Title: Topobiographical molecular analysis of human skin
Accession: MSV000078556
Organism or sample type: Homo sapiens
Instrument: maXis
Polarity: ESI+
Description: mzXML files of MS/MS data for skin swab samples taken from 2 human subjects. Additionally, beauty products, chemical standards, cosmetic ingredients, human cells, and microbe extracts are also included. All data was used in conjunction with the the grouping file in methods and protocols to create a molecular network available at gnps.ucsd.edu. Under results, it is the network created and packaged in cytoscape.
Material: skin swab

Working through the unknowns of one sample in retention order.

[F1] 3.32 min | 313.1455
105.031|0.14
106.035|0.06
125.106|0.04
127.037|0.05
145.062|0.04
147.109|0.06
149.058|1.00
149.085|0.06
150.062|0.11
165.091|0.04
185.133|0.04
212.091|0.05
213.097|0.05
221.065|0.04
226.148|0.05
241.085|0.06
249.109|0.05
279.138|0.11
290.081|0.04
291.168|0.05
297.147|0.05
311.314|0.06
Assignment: Best ion formula, uncertain: C19H21O4+. A better scan would help confirm this. Estimated probability 0.73.
Peak formulas, by exact mass: 105.031 = C7H5O+; 127.037 = C6H7O3+; 149.058 = C9H9O2+; 165.091 = C10H13O2+; 185.133 = C14H17+; 241.085 = C15H13O3+ (C4H8O lost); 249.109 = C14H17O4+ (C5H4 lost)

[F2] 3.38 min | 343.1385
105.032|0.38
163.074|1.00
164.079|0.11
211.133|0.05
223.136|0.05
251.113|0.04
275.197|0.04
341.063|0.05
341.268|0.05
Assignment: Best ion formula, uncertain: C16H23O8+. Estimated probability 0.65.
Peak formulas, by exact mass: 105.032 = C7H5O+; 163.074 = C10H11O2+; 211.133 = C12H19O3+; 251.113 = C10H19O7+ (C6H4O lost)
Structure candidates for C16H22O8 [M+H]+, most likely first: 10% O=C(OCCCOC1OC(CO)C(O)C(O)C1O)c1ccccc1 (in silico); 90% none of these

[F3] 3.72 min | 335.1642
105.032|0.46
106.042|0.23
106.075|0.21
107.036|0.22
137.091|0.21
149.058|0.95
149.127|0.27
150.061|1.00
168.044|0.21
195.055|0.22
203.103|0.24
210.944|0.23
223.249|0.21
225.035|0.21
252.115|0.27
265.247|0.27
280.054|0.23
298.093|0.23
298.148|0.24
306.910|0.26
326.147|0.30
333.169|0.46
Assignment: Best ion formula, uncertain: C20H24NaO3+. Another ion of the same compound would help confirm this. Some main peaks are unassigned, so the spectrum may be mixed.

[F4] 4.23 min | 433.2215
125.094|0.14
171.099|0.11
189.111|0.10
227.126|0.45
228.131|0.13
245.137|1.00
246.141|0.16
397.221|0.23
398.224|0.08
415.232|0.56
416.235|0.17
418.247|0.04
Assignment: Best ion formula, uncertain: C24H33O7+. This spectrum alone may not be enough to confirm it. Estimated probability 0.51.
Peak formulas, by exact mass: 125.094 = C8H13O+; 171.099 = C9H15O3+; 189.111 = C9H17O4+; 227.126 = C12H19O4+; 245.137 = C12H21O5+

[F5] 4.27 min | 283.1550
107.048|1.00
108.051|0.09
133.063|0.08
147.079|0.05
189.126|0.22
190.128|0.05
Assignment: Best ion formula, uncertain: C15H23O5+. Estimated probability 0.61.
Peak formulas, by exact mass: 107.048 = C7H7O+; 133.063 = C9H9O+; 147.079 = C10H11O+; 189.126 = C13H17O+ (C2H6O4 lost)

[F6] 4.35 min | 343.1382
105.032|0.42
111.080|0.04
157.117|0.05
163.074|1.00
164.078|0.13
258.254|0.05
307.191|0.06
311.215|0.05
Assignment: Best ion formula, uncertain: C16H23O8+. Another ion of the same compound would help confirm this. Estimated probability 0.71.
Peak formulas, by exact mass: 105.032 = C7H5O+; 111.080 = C7H11O+; 163.074 = C10H11O2+

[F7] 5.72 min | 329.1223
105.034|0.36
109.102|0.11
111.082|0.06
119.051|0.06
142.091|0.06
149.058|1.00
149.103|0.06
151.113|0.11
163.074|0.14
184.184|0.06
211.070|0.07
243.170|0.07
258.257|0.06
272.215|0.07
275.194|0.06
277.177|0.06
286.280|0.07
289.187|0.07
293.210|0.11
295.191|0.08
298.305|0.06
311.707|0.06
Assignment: Likely formula C16H16N4O4 ([M+H]+, ion C16H17N4O4+). A better scan would help confirm this. Estimated probability 0.74.
Peak formulas, by exact mass: 105.034 = C7H5O+; 109.102 = C8H13+; 111.082 = C7H11O+; 163.074 = C10H11O2+; 211.070 = C9H11N2O4+

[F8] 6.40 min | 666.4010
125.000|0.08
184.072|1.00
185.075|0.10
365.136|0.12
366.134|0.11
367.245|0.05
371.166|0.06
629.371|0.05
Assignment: Probably PC 24:2;O3, C32H60NO11P, as [M+H]+. Estimated probability 0.83.
Peak formulas, by exact mass: 125.000 = C2H6O4P+; 184.072 = C5H15NO4P+; 367.245 = C21H35O5+; 371.166 = C18H27O8+

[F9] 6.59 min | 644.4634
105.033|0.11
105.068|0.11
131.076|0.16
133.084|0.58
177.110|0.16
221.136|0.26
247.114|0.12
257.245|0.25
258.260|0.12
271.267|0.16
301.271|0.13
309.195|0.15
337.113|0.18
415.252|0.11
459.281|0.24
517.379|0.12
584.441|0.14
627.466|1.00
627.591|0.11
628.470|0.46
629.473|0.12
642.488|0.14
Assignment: Best ion formula, uncertain: C37H62N3O6+. Estimated probability 0.52.
Peak formulas, by exact mass: 105.033 = C7H5O+; 105.068 = C8H9+; 247.114 = C11H19O6+; 257.245 = C16H33O2+; 301.271 = C18H37O3+; 309.195 = C20H25N2O+; 337.113 = C19H17N2O4+; 415.252 = C24H35N2O4+; 459.281 = C26H39N2O5+; 517.379 = C34H49N2O2+; 584.441 = C35H58N3O4+ (C2H4O2 lost)

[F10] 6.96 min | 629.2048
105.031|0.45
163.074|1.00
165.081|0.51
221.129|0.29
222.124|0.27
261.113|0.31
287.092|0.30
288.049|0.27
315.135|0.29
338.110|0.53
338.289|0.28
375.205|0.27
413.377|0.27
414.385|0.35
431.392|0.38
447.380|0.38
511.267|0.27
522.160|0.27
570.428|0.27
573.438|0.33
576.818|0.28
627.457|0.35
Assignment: Best ion formula, uncertain: C26H38NaO16+. Another ion of the same compound would help confirm this. Estimated probability 0.76.
Peak formulas, by exact mass: 105.031 = C5H6NaO+; 163.074 = C10H11O2+; 261.113 = C15H17O4+; 287.092 = C16H15O5+

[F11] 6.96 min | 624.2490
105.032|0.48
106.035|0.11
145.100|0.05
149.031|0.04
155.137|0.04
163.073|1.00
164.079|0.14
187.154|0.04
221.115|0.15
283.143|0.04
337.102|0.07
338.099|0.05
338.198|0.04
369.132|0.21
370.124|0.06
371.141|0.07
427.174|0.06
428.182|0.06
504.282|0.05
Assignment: Best ion formula, uncertain: C26H42NO16+. A better scan would help confirm this. Estimated probability 0.79.
Peak formulas, by exact mass: 105.032 = C7H5O+; 145.100 = C11H13+; 163.073 = C10H11O2+; 221.115 = C13H17O3+; 283.143 = C22H19+; 337.102 = C20H17O5+; 338.099 = C19H16NO5+; 338.198 = C18H28NO5+

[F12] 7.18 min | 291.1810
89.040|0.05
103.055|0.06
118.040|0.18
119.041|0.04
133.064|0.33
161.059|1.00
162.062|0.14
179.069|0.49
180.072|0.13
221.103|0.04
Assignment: Best ion formula, uncertain: C15H23N4O2+. Estimated probability 0.55.
Peak formulas, by exact mass: 103.055 = C8H7+; 118.040 = C6H4N3+; 133.064 = C9H9O+; 161.059 = C10H9O2+; 221.103 = C10H13N4O2+ (C5H10 lost)
Structure candidates for C15H22N4O2 [M+H]+, most likely first: 16% COc1ccc(C=CC(=O)NCCCCNC(=N)N)cc1 (in silico); 84% none of these

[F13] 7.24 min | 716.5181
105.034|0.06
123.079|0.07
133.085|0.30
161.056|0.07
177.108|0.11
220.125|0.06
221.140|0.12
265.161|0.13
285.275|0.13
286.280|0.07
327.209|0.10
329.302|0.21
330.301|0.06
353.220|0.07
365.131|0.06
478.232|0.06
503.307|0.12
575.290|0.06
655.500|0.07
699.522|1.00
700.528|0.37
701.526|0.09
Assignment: Best ion formula, uncertain: C35H74NO13+.

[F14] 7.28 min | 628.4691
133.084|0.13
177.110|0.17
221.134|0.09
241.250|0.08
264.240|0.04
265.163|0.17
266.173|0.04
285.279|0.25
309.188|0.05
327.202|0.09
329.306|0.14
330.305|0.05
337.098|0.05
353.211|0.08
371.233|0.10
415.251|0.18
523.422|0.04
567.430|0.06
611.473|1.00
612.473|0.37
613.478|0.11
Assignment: Best ion formula, uncertain: C34H66N3O5S+.

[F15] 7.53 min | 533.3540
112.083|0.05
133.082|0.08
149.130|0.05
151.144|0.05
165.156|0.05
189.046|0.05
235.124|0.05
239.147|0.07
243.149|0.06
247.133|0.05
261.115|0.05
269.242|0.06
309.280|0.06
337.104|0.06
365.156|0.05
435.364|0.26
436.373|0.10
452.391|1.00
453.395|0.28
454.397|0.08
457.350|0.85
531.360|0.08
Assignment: Best ion formula, uncertain: C24H54NO9S+. What was isolated is the M+1 isotope of that ion.

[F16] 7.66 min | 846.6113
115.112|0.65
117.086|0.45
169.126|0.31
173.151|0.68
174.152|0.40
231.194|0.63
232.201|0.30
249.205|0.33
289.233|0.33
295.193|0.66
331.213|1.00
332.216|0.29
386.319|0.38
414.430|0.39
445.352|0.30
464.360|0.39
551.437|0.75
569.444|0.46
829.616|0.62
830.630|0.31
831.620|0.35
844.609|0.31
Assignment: Best ion formula, uncertain: C46H89NO10P+. A better scan would help confirm this. Estimated probability 0.67.
Peak formulas, by exact mass: 115.112 = C7H15O+; 173.151 = C10H21O2+; 231.194 = C13H27O3+; 249.205 = C13H29O4+; 289.233 = C16H33O4+; 414.430 = C26H56NO2+; 551.437 = C30H64O6P+

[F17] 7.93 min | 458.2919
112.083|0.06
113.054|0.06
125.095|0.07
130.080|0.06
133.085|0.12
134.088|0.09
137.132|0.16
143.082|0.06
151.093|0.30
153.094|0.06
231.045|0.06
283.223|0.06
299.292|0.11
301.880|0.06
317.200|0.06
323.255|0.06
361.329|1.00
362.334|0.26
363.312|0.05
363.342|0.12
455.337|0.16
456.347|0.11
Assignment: Best ion formula, uncertain: C25H41NNaO5+. Another ion of the same compound would help confirm this. Some main peaks are unassigned, so the spectrum may be mixed.

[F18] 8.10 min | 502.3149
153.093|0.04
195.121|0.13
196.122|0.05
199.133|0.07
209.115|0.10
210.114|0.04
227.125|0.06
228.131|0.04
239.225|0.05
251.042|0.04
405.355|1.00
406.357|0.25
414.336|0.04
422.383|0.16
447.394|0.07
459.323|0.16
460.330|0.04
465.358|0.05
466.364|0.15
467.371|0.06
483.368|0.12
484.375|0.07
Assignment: Best ion formula, uncertain: C27H45NNaO6+. Another ion of the same compound would help confirm this. Some main peaks are unassigned, so the spectrum may be mixed.

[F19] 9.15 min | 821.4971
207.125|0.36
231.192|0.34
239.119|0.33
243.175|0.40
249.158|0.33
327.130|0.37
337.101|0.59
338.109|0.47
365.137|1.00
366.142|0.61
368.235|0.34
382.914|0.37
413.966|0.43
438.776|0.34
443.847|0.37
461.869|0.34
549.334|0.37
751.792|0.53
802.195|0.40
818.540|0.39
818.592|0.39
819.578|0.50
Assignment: Best ion formula, uncertain: C43H74NaO13+. Another ion of the same compound would help confirm this.

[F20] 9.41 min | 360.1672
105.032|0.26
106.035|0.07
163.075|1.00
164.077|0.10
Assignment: Best ion formula, uncertain: C16H26NO8+. A better scan would help confirm this. Estimated probability 0.58.
Peak formulas, by exact mass: 105.032 = C7H5O+; 163.075 = C10H11O2+
